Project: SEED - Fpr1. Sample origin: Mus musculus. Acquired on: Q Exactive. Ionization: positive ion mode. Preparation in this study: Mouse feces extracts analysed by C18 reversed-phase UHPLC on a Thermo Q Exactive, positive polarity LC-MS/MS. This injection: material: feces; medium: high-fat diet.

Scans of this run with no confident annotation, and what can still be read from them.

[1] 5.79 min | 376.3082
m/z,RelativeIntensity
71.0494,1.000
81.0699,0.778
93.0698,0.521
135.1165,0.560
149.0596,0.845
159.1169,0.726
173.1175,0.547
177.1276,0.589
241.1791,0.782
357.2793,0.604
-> Fragments with one fitting formula: 173.1175 C9H17O3+, 159.1169 C12H15+, 135.1165 C10H15+, 93.0698 C7H9+, 81.0699 C6H9+, 71.0494 C4H7O+.

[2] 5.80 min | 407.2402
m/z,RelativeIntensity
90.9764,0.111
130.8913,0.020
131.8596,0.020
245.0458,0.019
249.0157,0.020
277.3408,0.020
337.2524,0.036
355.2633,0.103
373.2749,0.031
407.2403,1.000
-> Tentative composition C21H36NaO6+. A better scan would help confirm this.

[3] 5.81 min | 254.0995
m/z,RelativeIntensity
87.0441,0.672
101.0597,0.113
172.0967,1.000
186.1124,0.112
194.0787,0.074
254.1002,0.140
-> [M+Na]+ of C10H17NO5; best candidate, uncertain: 2-[acetyl(2-acetyloxyethyl)amino]ethyl acetate, CC(=O)OCCN(CCOC(C)=O)C(C)=O.
Chance of each structure for C10H17NO5 [M+Na]+: 2-[acetyl(2-acetyloxyethyl)amino]ethyl acetate, CC(=O)OCCN(CCOC(C)=O)C(C)=O 0.65 | something else 0.35
Peak assignments: 87.0441 C4H7O2+ | 101.0597 C5H9O2+ | 172.0967 C8H14NO3+ (C2H3NaO2 lost) | 186.1124 C9H16NO3+ (CHNaO2 lost) | 194.0787 C8H13NNaO3+ (C2H4O2 lost) | 254.1002 C10H17NNaO5+ (precursor)

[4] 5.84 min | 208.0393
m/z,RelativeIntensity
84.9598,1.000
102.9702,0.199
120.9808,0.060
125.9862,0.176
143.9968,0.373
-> Reads as calcium adduct ion (CaC7H10N3O2+).

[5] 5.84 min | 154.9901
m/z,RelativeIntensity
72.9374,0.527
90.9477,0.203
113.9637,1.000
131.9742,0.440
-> Likely inorganic or metal-containing ion.

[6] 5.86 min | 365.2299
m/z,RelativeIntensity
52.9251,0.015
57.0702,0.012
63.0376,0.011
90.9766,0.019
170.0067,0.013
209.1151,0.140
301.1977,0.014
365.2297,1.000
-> Tentative composition C19H34NaO5+.
Peak assignments: 57.0702 C4H9+ | 209.1151 C10H18NaO3+ | 301.1977 C14H30NaO5+ (C5H4 lost) | 365.2297 C19H34NaO5+ (precursor)

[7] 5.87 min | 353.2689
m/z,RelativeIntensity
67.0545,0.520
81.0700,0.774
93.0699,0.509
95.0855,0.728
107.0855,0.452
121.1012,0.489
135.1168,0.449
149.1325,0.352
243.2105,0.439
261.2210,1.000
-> Tentatively the lipid MG 18:3 (C21H36O4, [M+H]+).
Peak assignments: 67.0545 C5H7+ | 81.0700 C6H9+ | 93.0699 C7H9+ | 95.0855 C7H11+ | 107.0855 C8H11+ | 121.1012 C9H13+ | 135.1168 C10H15+ | 149.1325 C11H17+ | 243.2105 C18H27+ | 261.2210 C18H29O+ (C3H8O3 lost)

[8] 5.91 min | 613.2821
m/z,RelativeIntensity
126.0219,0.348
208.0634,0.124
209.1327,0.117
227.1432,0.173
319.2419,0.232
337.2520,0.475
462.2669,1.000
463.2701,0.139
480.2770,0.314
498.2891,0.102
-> The ion is C26H49N2O10S2+.
Peak assignments: 126.0219 C2H8NO3S+ | 208.0634 C7H14NO4S+ | 227.1432 C16H19O+

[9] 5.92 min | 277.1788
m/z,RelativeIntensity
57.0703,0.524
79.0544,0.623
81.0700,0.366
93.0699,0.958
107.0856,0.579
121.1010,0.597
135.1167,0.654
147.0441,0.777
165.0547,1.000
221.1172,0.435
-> [M+H]+ of C17H24O3; best candidate, uncertain: 3,5-Di-tert-butyl-4-hydroxycinnamic acid, (E)-, CC(C)(C)c1cc(C=CC(=O)O)cc(C(C)(C)C)c1O.
Chance of each structure for C17H24O3 [M+H]+: 3,5-Di-tert-butyl-4-hydroxycinnamic acid, (E)-, CC(C)(C)c1cc(C=CC(=O)O)cc(C(C)(C)C)c1O 0.61 | 3-(3,5-ditert-butyl-2-hydroxyphenyl)prop-2-enoic acid, CC(C)(C)c1cc(C=CC(=O)O)c(O)c(C(C)(C)C)c1 0.04 | 6,8-ditert-butyl-2-hydroxy-2,3-dihydrochromen-4-one, CC(C)(C)c1cc2c(c(C(C)(C)C)c1)OC(O)CC2=O 0.03 | something else 0.32
Peak assignments: 57.0703 C4H9+ | 79.0544 C6H7+ | 81.0700 C6H9+ | 93.0699 C7H9+ | 107.0856 C8H11+ | 121.1010 C9H13+ | 135.1167 C10H15+ | 147.0441 C9H7O2+ | 165.0547 C9H9O3+ | 221.1172 C13H17O3+ (C4H8 lost)

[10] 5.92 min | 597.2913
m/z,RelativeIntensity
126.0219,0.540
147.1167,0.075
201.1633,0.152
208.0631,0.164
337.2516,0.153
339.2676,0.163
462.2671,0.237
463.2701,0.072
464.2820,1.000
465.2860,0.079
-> Fragments with one fitting formula: 147.1167 C11H15+.

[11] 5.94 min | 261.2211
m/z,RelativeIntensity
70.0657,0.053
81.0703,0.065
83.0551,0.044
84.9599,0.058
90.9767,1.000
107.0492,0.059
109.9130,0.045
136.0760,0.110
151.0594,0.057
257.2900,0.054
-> Tentative composition C18H29O+. Another ion of the same compound would help confirm this. Some main peaks are unassigned, so the spectrum may be mixed.

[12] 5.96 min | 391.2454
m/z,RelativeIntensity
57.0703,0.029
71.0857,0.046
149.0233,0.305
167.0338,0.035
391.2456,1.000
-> Tentative composition C21H36NaO5+. Another ion of the same compound would help confirm this.
Peak assignments: 57.0703 C4H9+ | 71.0857 C5H11+ | 149.0233 C8H5O3+ | 167.0338 C8H7O4+ | 391.2456 C21H36NaO5+ (precursor)

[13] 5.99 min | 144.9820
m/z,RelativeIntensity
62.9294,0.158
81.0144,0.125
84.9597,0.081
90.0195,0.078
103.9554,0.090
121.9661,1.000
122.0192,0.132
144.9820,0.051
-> Likely inorganic or metal-containing ion.

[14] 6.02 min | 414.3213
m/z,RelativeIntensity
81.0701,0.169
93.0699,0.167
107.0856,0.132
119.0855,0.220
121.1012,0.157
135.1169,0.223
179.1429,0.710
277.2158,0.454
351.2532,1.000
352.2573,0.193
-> Ion C23H44NO5+, likely [M+NH4]+ of C23H40O5; structure open.
Peak assignments: 81.0701 C6H9+ | 93.0699 C7H9+ | 107.0856 C8H11+ | 119.0855 C9H11+ | 121.1012 C9H13+ | 135.1169 C10H15+ | 179.1429 C12H19O+ | 351.2532 C21H35O4+ (C2H9NO lost)

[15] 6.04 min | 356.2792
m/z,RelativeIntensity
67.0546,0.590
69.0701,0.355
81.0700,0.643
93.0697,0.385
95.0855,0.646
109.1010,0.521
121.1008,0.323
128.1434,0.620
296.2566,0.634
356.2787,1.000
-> Ion C20H38NO4+, likely [M+H]+ of C20H37NO4; structure open.
Peak assignments: 67.0546 C5H7+ | 69.0701 C5H9+ | 81.0700 C6H9+ | 93.0697 C7H9+ | 95.0855 C7H11+ | 109.1010 C8H13+ | 121.1008 C9H13+ | 128.1434 C8H18N+ | 356.2787 C20H38NO4+ (precursor)

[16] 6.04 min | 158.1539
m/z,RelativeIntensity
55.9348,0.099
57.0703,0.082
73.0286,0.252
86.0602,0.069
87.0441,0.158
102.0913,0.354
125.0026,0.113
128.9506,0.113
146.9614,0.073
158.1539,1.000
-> Ion C9H20NO+, likely [M+H]+ of C9H19NO; structure open.

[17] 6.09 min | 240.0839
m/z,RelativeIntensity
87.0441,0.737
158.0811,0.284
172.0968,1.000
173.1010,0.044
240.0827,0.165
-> Tentative composition C9H15NNaO5+. Another ion of the same compound would help confirm this.
Peak assignments: 87.0441 C4H7O2+ | 158.0811 C7H12NO3+ (C2H3NaO2 lost) | 172.0968 C8H14NO3+ (CHNaO2 lost) | 240.0827 C9H15NNaO5+ (precursor)

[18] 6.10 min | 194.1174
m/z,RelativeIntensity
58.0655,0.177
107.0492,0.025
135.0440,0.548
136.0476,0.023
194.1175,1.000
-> [M]+ of C11H16NO2; best candidate, uncertain: (4-carboxyphenyl)methyl-trimethylazanium, C[N+](C)(C)Cc1ccc(C(=O)O)cc1.
Chance of each structure for C11H16NO2 [M]+: (4-carboxyphenyl)methyl-trimethylazanium, C[N+](C)(C)Cc1ccc(C(=O)O)cc1 0.58 | (3-carboxyphenyl)methyl-trimethylazanium, C[N+](C)(C)Cc1cccc(C(=O)O)c1 0.06 | something else 0.36
Peak assignments: 58.0655 C3H8N+ | 107.0492 C7H7O+ (C4H9NO lost) | 135.0440 C8H7O2+ (C3H9N lost) | 194.1175 C11H16NO2+ (precursor)

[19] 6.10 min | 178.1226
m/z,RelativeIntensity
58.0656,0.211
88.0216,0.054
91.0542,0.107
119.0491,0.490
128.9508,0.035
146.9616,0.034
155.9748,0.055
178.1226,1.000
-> Ion C11H16NO+, likely [M]+ of C11H16NO; structure open. A better scan would help confirm this.
Chance of each structure for C11H16NO [M]+: (2-formylphenyl)methyl-trimethylazanium, C[N+](C)(C)Cc1ccccc1C=O 0.31 | trimethyl(phenacyl)azanium, C[N+](C)(C)CC(=O)c1ccccc1 0.12 | (3-formylphenyl)methyl-trimethylazanium, C[N+](C)(C)Cc1cccc(C=O)c1 0.11 | (4-formylphenyl)methyl-trimethylazanium, C[N+](C)(C)Cc1ccc(C=O)cc1 0.09 | something else 0.37
Peak assignments: 58.0656 C3H8N+ | 91.0542 C7H7+ (C4H9NO lost) | 119.0491 C8H7O+ (C3H9N lost) | 178.1226 C11H16NO+ (precursor)

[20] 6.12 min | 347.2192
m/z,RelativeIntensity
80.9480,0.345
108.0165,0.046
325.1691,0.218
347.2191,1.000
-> Tentative composition C19H32NaO4+. Another ion of the same compound would help confirm this.

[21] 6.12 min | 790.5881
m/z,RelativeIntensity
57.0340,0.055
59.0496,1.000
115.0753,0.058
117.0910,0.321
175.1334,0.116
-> [M+NH4]+ of C39H80O14, probably CC(O)COC(C)COC(C)COC(C)COC(C)COC(C)COC(C)COC(C)COC(C)COC(C)COC(C)COC(C)COC(C)CO.
Chance of each structure for C39H80O14 [M+NH4]+: CC(O)COC(C)COC(C)COC(C)COC(C)COC(C)COC(C)COC(C)COC(C)COC(C)COC(C)COC(C)COC(C)CO 0.77 | something else 0.23
Peak assignments: 57.0340 C3H5O+ | 59.0496 C3H7O+ | 115.0753 C6H11O2+ | 117.0910 C6H13O2+ | 175.1334 C9H19O3+

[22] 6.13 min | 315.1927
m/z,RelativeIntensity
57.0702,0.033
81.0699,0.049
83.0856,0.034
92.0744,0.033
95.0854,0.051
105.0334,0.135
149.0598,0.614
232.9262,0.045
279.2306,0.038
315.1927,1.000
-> Ion C18H28NaO3+, likely [M+Na]+ of C18H28O3; structure open. A better scan would help confirm this.
Peak assignments: 57.0702 C4H9+ | 81.0699 C6H9+ | 83.0856 C6H11+ | 95.0854 C7H11+ | 105.0334 C7H5O+ | 149.0598 C9H9O2+ | 315.1927 C18H28NaO3+ (precursor)

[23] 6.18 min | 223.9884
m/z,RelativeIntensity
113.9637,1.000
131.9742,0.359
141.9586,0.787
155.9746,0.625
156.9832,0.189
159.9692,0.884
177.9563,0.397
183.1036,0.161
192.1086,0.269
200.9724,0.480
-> Likely inorganic or metal-containing ion.

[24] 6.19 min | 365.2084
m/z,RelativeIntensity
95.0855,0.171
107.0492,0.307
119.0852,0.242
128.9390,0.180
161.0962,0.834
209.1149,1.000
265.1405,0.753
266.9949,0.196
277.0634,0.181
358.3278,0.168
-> Tentative composition C19H34KO4+. Another ion of the same compound would help confirm this.

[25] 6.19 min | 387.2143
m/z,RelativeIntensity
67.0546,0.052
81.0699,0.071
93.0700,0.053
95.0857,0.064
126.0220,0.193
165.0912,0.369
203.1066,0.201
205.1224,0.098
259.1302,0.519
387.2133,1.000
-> Tentative composition C21H32NaO5+.
Peak assignments: 67.0546 C5H7+ | 81.0699 C6H9+ | 93.0700 C7H9+ | 95.0857 C7H11+ | 165.0912 C10H13O2+ | 203.1066 C13H15O2+ | 205.1224 C13H17O2+ | 259.1302 C14H20NaO3+ | 387.2133 C21H32NaO5+ (precursor)

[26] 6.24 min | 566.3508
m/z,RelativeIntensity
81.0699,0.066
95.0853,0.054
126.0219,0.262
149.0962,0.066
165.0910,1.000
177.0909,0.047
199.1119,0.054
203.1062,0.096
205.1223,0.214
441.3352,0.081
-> Tentative composition C31H52NO6S+.
Peak assignments: 81.0699 C6H9+ | 95.0853 C7H11+ | 126.0219 C2H8NO3S+ | 149.0962 C10H13O+ | 165.0910 C10H13O2+ | 177.0909 C11H13O2+ | 199.1119 C14H15O+ | 203.1062 C13H15O2+ | 205.1223 C13H17O2+ | 441.3352 C29H45O3+

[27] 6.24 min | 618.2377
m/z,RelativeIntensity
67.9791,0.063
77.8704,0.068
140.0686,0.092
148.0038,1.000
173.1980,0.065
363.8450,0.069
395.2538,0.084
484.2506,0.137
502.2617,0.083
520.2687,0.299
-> Tentatively 3-Sulfocholyltaurine, CC(CCC(=O)NCCS(=O)(=O)O)C1CCC2C3C(O)CC4CC(OS(=O)(=O)O)CCC4(C)C3CC(O)C12C or a related isomer (C26H45NO10S2, [M+Na]+). Likely class: Steroids and steroid derivatives.
Chance of each structure for C26H45NO10S2 [M+Na]+: 3-Sulfocholyltaurine, CC(CCC(=O)NCCS(=O)(=O)O)C1CCC2C3C(O)CC4CC(OS(=O)(=O)O)CCC4(C)C3CC(O)C12C 0.13 | CC(CCC(=O)NCCS(=O)(=O)O)C1CCC2C3C(OS(=O)(=O)O)CC4CC(O)CCC4(C)C3CC(O)C12C 0.09 | CC(CCC(=O)NCCS(=O)(=O)O)C1CCC2C3C(OS(=O)(=O)O)C(O)C4CC(O)CCC4(C)C3CCC12C 0.07 | something else 0.71
Peak assignments: 140.0686 C5H11NNaO2+ | 520.2687 C26H43NNaO6S+ (H2O4S lost)

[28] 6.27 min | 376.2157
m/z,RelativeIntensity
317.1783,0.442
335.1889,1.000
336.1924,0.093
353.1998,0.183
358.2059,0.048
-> Not annotated.

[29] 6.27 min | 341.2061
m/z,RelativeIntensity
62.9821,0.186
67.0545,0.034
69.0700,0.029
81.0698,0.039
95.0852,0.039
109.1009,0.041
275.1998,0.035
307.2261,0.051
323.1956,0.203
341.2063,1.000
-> Precursor loses H2O to 323.1956. Fragments with one fitting formula: 109.1009 C8H13+, 95.0852 C7H11+, 81.0698 C6H9+, 69.0700 C5H9+, 67.0545 C5H7+.

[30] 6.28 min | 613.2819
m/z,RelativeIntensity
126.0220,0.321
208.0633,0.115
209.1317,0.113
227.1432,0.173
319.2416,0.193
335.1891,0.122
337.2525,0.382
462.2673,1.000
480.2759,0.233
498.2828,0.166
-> The ion is C26H49N2O10S2+. Likely class: Steroids and steroid derivatives.
Peak assignments: 126.0220 C2H8NO3S+ | 208.0633 C7H14NO4S+ | 227.1432 C16H19O+ | 335.1891 C16H31O5S+ | 498.2828 C26H42O9+•

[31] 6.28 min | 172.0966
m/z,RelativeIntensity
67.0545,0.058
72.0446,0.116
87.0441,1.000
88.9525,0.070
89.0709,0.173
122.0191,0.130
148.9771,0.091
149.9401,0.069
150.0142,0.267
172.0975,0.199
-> Tentative composition C8H14NO3+.
Peak assignments: 67.0545 C5H7+ | 72.0446 C3H6NO+ | 87.0441 C4H7O2+ (C4H7NO lost) | 172.0975 C8H14NO3+ (precursor)

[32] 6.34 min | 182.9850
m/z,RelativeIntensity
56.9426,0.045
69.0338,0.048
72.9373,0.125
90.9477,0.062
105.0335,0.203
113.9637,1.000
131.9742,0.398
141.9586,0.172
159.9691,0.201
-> Likely inorganic or metal-containing ion.

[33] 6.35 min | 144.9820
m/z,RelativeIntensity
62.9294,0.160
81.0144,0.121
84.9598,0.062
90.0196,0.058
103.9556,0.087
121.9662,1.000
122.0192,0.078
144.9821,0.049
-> Likely inorganic or metal-containing ion.

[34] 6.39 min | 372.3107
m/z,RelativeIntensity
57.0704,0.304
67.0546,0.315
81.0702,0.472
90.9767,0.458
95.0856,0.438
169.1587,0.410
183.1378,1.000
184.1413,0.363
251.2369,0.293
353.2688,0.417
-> Tentative composition C21H42NO4+.
Peak assignments: 57.0704 C4H9+ | 67.0546 C5H7+ | 81.0702 C6H9+ | 95.0856 C7H11+ | 169.1587 C11H21O+ | 183.1378 C11H19O2+ | 251.2369 C17H31O+
